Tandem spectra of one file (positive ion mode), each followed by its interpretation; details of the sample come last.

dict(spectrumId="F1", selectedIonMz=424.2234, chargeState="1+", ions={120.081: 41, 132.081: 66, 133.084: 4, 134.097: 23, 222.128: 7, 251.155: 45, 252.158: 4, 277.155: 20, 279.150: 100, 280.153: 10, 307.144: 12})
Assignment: Likely formula C24H29N3O4 ([M+H]+, ion C24H30N3O4+). Class: Carboxylic acids and derivatives. Retention time: 4.3 min.
Assigned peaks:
132.081 C9H10N+
134.097 C9H12N+
222.128 C16H16N+
251.155 C17H19N2+ (loss of C7H11NO4)
277.155 C15H21N2O3+ (loss of C9H9NO)
279.150 C18H19N2O+ (loss of C6H11NO3)
307.144 C19H19N2O2+ (loss of C5H11NO2)

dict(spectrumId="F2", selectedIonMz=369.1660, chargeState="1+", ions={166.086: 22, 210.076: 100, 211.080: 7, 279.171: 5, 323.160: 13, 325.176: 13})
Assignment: Likely formula C17H24N2O7 ([M+H]+, ion C17H25N2O7+). Class: Carboxylic acids and derivatives. Retention time: 3.9 min.
Assigned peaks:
166.086 C9H12NO2+
210.076 C10H12NO4+ (loss of C7H13NO3)
279.171 C15H23N2O3+ (loss of C2H2O4)
323.160 C16H23N2O5+ (loss of CH2O2)
325.176 C16H25N2O5+ (loss of CO2)

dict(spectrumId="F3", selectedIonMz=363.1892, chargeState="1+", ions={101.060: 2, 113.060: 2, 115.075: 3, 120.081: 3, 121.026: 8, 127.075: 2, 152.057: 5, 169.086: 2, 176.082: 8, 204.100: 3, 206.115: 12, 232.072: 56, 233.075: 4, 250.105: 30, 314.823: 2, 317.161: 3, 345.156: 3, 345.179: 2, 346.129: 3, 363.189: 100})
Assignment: Ion formula C17H28N2NaO5+; adduct and structure open. Another ion of the same compound would help confirm this. Retention time: 4.1 min.

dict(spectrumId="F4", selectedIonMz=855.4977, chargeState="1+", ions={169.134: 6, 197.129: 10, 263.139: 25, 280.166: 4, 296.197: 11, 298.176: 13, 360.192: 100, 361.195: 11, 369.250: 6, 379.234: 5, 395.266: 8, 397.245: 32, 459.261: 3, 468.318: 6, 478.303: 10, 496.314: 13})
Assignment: [M+H]+ of C43H66N8O10; a weak lead is CC(C)C(NC(=O)C(NC(=O)C1CCCN1C(=O)C(N)C(C)O)C(C)C)C(=O)NC(C(=O)N1CCCC1C(=O)N1CCCC1C(=O)NC(Cc1ccccc1)C(=O)O)C(C)C or something close to it. Class: Polypeptides. Retention time: 3.8 min.
Assigned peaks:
169.134 C9H17N2O+
197.129 C10H17N2O2+
263.139 C14H19N2O3+
296.197 C15H26N3O3+
298.176 C14H24N3O4+
Candidates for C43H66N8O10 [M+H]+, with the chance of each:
CC(C)C(NC(=O)C(NC(=O)C1CCCN1C(=O)C(N)C(C)O)C(C)C)C(=O)NC(C(=O)N1CCCC1C(=O)N1CCCC1C(=O)NC(Cc1ccccc1)C(=O)O)C(C)C: 0.63
other: 0.37

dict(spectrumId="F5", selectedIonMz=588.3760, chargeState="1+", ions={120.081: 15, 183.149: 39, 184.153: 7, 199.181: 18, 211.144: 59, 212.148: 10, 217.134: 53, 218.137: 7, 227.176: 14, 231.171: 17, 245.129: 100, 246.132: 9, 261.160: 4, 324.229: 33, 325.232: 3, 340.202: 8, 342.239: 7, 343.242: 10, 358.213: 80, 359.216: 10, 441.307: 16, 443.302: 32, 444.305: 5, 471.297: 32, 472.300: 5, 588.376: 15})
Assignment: [M+H]+ of C31H49N5O6; a weak lead is CCC(C)C(NC(=O)C1CCCN1C(=O)C(N)Cc1ccccc1)C(=O)NC(CC(C)C)C(=O)NC(C(=O)O)C(C)C or something close to it. Class: Polypeptides. Retention time: 3.9 min.
Assigned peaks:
183.149 C10H19N2O+
199.181 C11H23N2O+
211.144 C11H19N2O2+
217.134 C13H17N2O+
227.176 C12H23N2O2+
231.171 C11H23N2O3+
245.129 C14H17N2O2+
324.229 C17H30N3O3+
340.202 C20H26N3O2+
342.239 C17H32N3O4+
358.213 C20H28N3O3+
441.307 C22H41N4O5+ (loss of C9H9NO)
443.302 C25H39N4O3+ (loss of C6H11NO3)
471.297 C26H39N4O4+ (loss of C5H11NO2)
588.376 C31H50N5O6+ (precursor)
Candidates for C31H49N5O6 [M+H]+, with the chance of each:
CCC(C)C(NC(=O)C(NC(=O)C1CCCN1C(=O)C(N)Cc1ccccc1)C(C)CC)C(=O)NC(C(=O)O)C(C)C: 0.15
CCC(C)C(NC(=O)C1CCCN1C(=O)C(N)Cc1ccccc1)C(=O)NC(CC(C)C)C(=O)NC(C(=O)O)C(C)C: 0.04
other: 0.81

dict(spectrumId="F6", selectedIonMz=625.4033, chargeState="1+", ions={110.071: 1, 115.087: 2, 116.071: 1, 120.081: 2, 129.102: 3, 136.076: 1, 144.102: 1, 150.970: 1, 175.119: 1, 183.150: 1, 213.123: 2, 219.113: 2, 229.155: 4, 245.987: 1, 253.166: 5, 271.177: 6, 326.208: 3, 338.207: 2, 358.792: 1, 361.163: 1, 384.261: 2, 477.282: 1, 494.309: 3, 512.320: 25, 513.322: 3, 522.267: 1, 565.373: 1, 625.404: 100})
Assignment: Ion formula probably C29H53N8O7+. Retention time: 3.9 min.
Assigned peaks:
110.071 C5H8N3+
115.087 C5H11N2O+
136.076 C8H10NO+
175.119 C6H15N4O2+
213.123 C10H17N2O3+
219.113 C12H15N2O2+
229.155 C11H21N2O3+
253.166 C12H21N4O2+
271.177 C12H23N4O3+
326.208 C16H28N3O4+
338.207 C17H28N3O4+
384.261 C18H34N5O4+
477.282 C23H37N6O5+ (loss of C6H16N2O2)
494.309 C23H40N7O5+ (loss of C6H13NO2)
512.320 C23H42N7O6+ (loss of C6H11NO)
625.404 C29H53N8O7+ (precursor)

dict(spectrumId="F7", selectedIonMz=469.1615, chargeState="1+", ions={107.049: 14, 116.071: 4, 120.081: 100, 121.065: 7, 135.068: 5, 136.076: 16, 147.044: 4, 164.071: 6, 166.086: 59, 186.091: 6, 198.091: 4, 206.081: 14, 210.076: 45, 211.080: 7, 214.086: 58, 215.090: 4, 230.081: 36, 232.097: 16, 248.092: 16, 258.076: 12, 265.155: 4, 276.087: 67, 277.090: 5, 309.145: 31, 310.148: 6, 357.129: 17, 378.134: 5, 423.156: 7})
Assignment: Ranked ion formulas (unconfirmed): C24H25N2O8+ (score 0.67, explains 97%). Under C24H25N2O8+: fragments: 423.156 C23H23N2O6+, 378.134 C22H20NO5+, 276.087 C14H14NO5+, 258.076 C14H12NO4+, 248.092 C13H14NO4+, 232.097 C13H14NO3+, 230.081 C13H12NO3+, 214.086 C13H12NO2+, 210.076 C10H12NO4+, 206.081 C11H12NO3+, 186.091 C12H12NO+, 166.086 C9H12NO2+, 164.071 C9H10NO2+, 136.076 C8H10NO+, 121.065 C8H9O+, 107.049 C7H7O+. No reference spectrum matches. Retention time: 4.2 min.

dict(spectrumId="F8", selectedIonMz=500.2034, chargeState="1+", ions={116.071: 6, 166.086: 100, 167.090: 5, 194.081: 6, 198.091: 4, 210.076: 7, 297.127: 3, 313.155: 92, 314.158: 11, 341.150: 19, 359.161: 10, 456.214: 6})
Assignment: Low-mass fragments fit 116.071 C5H10NO2+. Ranked ion formulas (unconfirmed): C25H30N3O8+ (score 0.41, explains 90%). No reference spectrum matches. Retention time: 3.8 min.

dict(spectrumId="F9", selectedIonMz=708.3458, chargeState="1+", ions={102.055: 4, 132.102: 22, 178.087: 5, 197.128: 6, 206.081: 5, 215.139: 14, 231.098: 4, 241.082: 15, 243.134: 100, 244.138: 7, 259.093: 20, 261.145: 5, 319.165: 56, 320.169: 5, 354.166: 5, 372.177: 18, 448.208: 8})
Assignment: Ion formula probably C33H50N5O12+. Retention time: 4.1 min.
Assigned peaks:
132.102 C6H14NO2+
178.087 C10H12NO2+
197.128 C10H17N2O2+
206.081 C11H12NO3+
215.139 C10H19N2O3+
231.098 C9H15N2O5+
241.082 C10H13N2O5+
243.134 C11H19N2O4+
259.093 C10H15N2O6+
261.145 C11H21N2O5+
319.165 C17H23N2O4+
354.166 C16H24N3O6+
372.177 C16H26N3O7+
448.208 C22H30N3O7+

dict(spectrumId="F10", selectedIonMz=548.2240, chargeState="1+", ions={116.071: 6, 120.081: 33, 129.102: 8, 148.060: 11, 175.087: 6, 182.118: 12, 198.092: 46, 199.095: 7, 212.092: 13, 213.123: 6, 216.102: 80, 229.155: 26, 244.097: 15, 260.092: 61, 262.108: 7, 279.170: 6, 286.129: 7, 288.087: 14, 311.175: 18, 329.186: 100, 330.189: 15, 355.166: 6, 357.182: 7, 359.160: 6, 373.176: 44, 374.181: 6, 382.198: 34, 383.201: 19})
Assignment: Low-mass fragments fit 116.071 C5H10NO2+. Ranked ion formulas (unconfirmed): C26H34N3O10+ (score 0.27, explains 96%). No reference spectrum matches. Retention time: 4.0 min.

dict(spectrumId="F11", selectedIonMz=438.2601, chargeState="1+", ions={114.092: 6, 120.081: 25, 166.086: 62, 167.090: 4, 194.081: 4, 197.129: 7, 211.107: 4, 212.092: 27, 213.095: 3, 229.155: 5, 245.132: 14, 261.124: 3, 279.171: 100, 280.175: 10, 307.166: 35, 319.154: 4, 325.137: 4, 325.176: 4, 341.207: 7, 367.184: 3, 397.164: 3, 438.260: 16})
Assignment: Likely formula C22H35N3O6 ([M+H]+, ion C22H36N3O6+). Retention time: 3.9 min.
Assigned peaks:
114.092 C6H12NO+
166.086 C9H12NO2+
197.129 C10H17N2O2+
212.092 C10H14NO4+
229.155 C11H21N2O3+
245.132 C19H17+ (loss of C3H19N3O6)
279.171 C15H23N2O3+ (loss of C7H13NO3)
307.166 C16H23N2O4+ (loss of C6H13NO2)
325.176 C16H25N2O5+ (loss of C6H11NO)
341.207 C17H29N2O5+ (loss of C5H7NO)
438.260 C22H36N3O6+ (precursor)

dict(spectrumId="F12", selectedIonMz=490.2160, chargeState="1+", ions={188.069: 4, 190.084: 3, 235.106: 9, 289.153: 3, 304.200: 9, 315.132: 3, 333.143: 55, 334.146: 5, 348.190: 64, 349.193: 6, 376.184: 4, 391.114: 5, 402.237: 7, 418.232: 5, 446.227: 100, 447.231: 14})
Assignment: Ion formula probably C22H33N3NaO8+. Another ion of the same compound would help confirm this. Retention time: 3.9 min.
Assigned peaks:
188.069 C9H11NNaO2+
235.106 C10H16N2NaO3+
304.200 C15H27N3NaO2+ (loss of C7H6O6)
333.143 C15H22N2NaO5+ (loss of C7H11NO3)
348.190 C16H27N3NaO4+ (loss of C6H6O4)
376.184 C17H27N3NaO5+ (loss of C5H6O3)
402.237 C20H33N3NaO4+ (loss of C2O4)
418.232 C20H33N3NaO5+ (loss of C2O3)
446.227 C21H33N3NaO6+ (loss of CO2)

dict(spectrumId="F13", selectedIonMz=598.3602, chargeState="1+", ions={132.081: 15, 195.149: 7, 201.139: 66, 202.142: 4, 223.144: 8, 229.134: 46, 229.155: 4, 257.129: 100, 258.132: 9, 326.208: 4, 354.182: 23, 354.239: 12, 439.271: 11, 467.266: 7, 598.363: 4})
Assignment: Likely formula C32H47N5O6 ([M+H]+, ion C32H48N5O6+). Class: Carboxylic acids and derivatives. Retention time: 4.2 min.
Assigned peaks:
132.081 C9H10N+
195.149 C11H19N2O+
201.139 C13H17N2+
223.144 C12H19N2O2+
229.134 C14H17N2O+
257.129 C15H17N2O2+
326.208 C16H28N3O4+
354.182 C20H24N3O3+
354.239 C18H32N3O4+
439.271 C25H35N4O3+ (loss of C7H13NO3)
467.266 C26H35N4O4+ (loss of C6H13NO2)
598.363 C32H48N5O6+ (precursor)

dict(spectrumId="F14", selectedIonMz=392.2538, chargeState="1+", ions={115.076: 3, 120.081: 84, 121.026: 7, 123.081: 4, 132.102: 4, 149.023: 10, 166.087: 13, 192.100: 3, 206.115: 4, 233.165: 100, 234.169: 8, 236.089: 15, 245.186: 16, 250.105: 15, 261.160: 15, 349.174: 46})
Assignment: [M+H]+ of C21H33N3O4; a weak lead is Phe-Leu-Leu, CC(C)CC(NC(=O)C(CC(C)C)NC(=O)C(N)Cc1ccccc1)C(=O)O or something close to it. Class: Polypeptides. Retention time: 3.9 min.
Assigned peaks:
149.023 C8H5O3+
166.087 C9H12NO2+
233.165 C14H21N2O+ (loss of C7H13NO3)
245.186 C12H25N2O3+ (loss of C9H9NO)
261.160 C15H21N2O2+ (loss of C6H13NO2)
Candidates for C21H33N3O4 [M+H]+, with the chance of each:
Phe-Leu-Leu, CC(C)CC(NC(=O)C(CC(C)C)NC(=O)C(N)Cc1ccccc1)C(=O)O: 0.34
Phe-Leu-Ile, CCC(C)C(NC(=O)C(CC(C)C)NC(=O)C(N)Cc1ccccc1)C(=O)O: 0.14
Phe-Ile-Leu, CCC(C)C(NC(=O)C(N)Cc1ccccc1)C(=O)NC(CC(C)C)C(=O)O: 0.08
Phe-Ile-Ile, CCC(C)C(NC(=O)C(NC(=O)C(N)Cc1ccccc1)C(C)CC)C(=O)O: 0.05
other: 0.39

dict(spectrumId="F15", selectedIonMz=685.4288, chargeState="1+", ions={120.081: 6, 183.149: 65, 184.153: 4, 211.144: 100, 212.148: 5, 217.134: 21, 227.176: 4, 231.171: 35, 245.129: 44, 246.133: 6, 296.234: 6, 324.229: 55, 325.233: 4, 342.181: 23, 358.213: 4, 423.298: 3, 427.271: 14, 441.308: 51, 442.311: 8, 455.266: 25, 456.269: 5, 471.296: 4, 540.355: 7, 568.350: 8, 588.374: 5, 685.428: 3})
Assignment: [M+H]+ of C36H56N6O7; a weak lead is CCC(C)C(NC(=O)C(NC(=O)C1CCCN1C(=O)C(Cc1ccccc1)NC(=O)C1CCCN1)C(C)CC)C(=O)NC(C(=O)O)C(C)C or something close to it. Class: Polypeptides. Retention time: 4.2 min.
Assigned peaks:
183.149 C10H19N2O+
211.144 C11H19N2O2+
217.134 C13H17N2O+
231.171 C11H23N2O3+
245.129 C14H17N2O2+
296.234 C16H30N3O2+
324.229 C17H30N3O3+
342.181 C19H24N3O3+
358.213 C20H28N3O3+
441.308 C22H41N4O5+
455.266 C25H35N4O4+
540.355 C30H46N5O4+ (loss of C6H11NO3)
568.350 C31H46N5O5+ (loss of C5H11NO2)
588.374 C31H50N5O6+ (loss of C5H7NO)
685.428 C36H57N6O7+ (precursor)
Candidates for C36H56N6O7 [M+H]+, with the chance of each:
CCC(C)C(NC(=O)C(NC(=O)C1CCCN1C(=O)C(Cc1ccccc1)NC(=O)C1CCCN1)C(C)CC)C(=O)NC(C(=O)O)C(C)C: 0.16
other: 0.84

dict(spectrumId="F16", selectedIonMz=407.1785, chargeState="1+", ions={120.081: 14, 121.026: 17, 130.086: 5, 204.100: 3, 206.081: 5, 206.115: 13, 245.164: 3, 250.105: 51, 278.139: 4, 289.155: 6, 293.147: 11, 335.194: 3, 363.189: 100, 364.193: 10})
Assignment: Likely formula C18H28N2O7 ([M+Na]+, ion C18H28N2NaO7+). Retention time: 4.0 min.
Assigned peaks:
121.026 C5H6NaO2+
130.086 C6H12NO2+
206.081 C11H12NO3+
206.115 C10H17NNaO2+
250.105 C11H17NNaO4+ (loss of C7H11NO3)
289.155 C16H21N2O3+ (loss of C2H7NaO4)
293.147 C13H22N2NaO4+ (loss of C5H6O3)
363.189 C17H28N2NaO5+ (loss of CO2)

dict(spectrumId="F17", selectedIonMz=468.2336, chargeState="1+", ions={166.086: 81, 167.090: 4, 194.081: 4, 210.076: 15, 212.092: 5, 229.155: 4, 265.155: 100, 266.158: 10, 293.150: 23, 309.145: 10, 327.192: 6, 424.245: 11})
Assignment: Likely formula C22H33N3O8 ([M+H]+, ion C22H34N3O8+). A better scan would help confirm this. Retention time: 3.9 min.
Assigned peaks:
166.086 C9H12NO2+
194.081 C10H12NO3+
210.076 C10H12NO4+
212.092 C10H14NO4+
229.155 C11H21N2O3+
265.155 C14H21N2O3+
293.150 C15H21N2O4+ (loss of C7H13NO4)
309.145 C15H21N2O5+ (loss of C7H13NO3)
327.192 C16H27N2O5+ (loss of C6H7NO3)
424.245 C21H34N3O6+ (loss of CO2)

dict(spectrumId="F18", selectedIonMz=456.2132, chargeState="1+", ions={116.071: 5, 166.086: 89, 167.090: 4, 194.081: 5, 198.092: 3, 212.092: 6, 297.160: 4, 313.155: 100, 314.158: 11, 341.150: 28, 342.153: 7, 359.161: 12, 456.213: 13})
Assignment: Ion formula probably C19H35N3NaO6S+. Another ion of the same compound would help confirm this. Retention time: 3.8 min.
Assigned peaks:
116.071 C5H10NO2+
166.086 C9H12NO2+
194.081 C10H12NO3+
212.092 C10H14NO4+
313.155 C13H26N2NaO3S+ (loss of C6H9NO3)
341.150 C14H26N2NaO4S+ (loss of C5H9NO2)
359.161 C14H28N2NaO5S+ (loss of C5H7NO)
456.213 C19H35N3NaO6S+ (precursor)

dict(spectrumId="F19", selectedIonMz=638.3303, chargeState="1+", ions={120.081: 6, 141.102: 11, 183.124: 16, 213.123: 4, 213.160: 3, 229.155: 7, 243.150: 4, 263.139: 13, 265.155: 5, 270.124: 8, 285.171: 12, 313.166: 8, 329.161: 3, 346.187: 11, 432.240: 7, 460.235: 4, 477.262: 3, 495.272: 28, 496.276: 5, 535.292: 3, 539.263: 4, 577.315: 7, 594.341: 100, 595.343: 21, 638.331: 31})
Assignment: Ion formula probably C32H44N7O7+. Retention time: 3.9 min.
Assigned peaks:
141.102 C7H13N2O+
183.124 C8H15N4O+
213.123 C10H17N2O3+
229.155 C11H21N2O3+
263.139 C14H19N2O3+
265.155 C14H21N2O3+
270.124 C15H16N3O2+
285.171 C16H21N4O+
313.166 C17H21N4O2+
495.272 C26H35N6O4+ (loss of C6H9NO3)
577.315 C31H41N6O5+ (loss of CH3NO2)
594.341 C31H44N7O5+ (loss of CO2)
638.331 C32H44N7O7+ (precursor)

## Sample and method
Organism or sample type: Paenibacillus sp. OV031
MS platform: Q Exactive
Method: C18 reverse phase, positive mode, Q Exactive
Medium: R2A
Strain: Paenibacillus sp. OV031
Material: culture supernatant
Extract: methanol-water (1:1)
Project: Populus trees 153 microbial isolates
